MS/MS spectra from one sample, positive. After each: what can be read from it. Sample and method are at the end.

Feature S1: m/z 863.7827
341.3907 (95, C22H49N2+), 563.6188 (495), 564.5743 (999, C37H74NO2+), 575.6144 (191, C40H79O+), 576.6632 (345), 577.6975 (204), 591.7097 (144), 592.6036 (383, C39H78NO2+), 603.6315 (125), 604.6930 (256), 803.7368 (71), 846.2403 (58), 846.8640 (183)
Identity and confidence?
Best ion formula, uncertain: C53H103N2O6+. This ion alone may not settle the call. (p = 0.80). tR 1673 s.

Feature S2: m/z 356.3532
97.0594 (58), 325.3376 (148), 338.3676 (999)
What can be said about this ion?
Best ion formula, uncertain: C22H46NO2+. Much of the strong signal is not assigned to this ion. tR 1674 s.

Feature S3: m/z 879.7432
571.5750 (74), 573.5875 (51), 575.5873 (113), 577.6358 (85), 595.5775 (54), 597.5981 (999, C42H77O+), 599.6230 (583), 601.6151 (67), 603.6103 (51, C41H79O2+), 623.5995 (719, C40H79O4+), 625.6522 (309, C41H85O3+)
Best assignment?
Best ion formula, uncertain: C55H100NaO6+. This scan alone may not settle the call. (p = 0.69). tR 1677 s.

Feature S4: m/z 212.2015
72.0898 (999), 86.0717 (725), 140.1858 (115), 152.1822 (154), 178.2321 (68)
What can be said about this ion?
Best ion formula, uncertain: C13H26NO+. This scan alone may not settle the call. Much of the strong signal is not assigned to this ion. tR 1678 s.

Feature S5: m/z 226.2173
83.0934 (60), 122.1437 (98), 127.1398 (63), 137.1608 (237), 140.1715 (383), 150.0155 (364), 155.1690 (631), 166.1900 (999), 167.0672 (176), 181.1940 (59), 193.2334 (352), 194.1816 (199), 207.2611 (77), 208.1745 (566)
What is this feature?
Best ion formula, uncertain: C14H28NO+. This scan alone may not settle the call. Much of the strong signal is not assigned to this ion. tR 1679 s.

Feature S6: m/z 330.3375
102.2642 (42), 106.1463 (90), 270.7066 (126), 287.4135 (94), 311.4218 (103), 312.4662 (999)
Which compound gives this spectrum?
Ion formula C20H44NO2+; adduct and structure open. Much of the strong signal is not assigned to this ion. tR 1682 s.

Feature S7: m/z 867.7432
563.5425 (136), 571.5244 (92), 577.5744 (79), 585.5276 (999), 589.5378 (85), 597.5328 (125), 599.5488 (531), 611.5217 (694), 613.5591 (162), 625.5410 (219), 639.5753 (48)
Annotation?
Ion formula C54H100NaO6+; adduct and structure open. This scan alone may not settle the call. tR 1683 s.

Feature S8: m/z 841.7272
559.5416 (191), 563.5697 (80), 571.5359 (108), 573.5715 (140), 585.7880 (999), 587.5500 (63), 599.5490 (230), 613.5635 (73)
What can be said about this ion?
Ion formula C52H98NaO6+; adduct and structure open. This scan alone may not settle the call. Much of the strong signal is not assigned to this ion. tR 1684 s.

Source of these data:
Sample origin: Homo sapiens
MS platform: LTQ Orbitrap Velos
Strain: HEK293T
Treatment: viral protein NSP2 plasmid
Time: 48 h
Material: cells
Title: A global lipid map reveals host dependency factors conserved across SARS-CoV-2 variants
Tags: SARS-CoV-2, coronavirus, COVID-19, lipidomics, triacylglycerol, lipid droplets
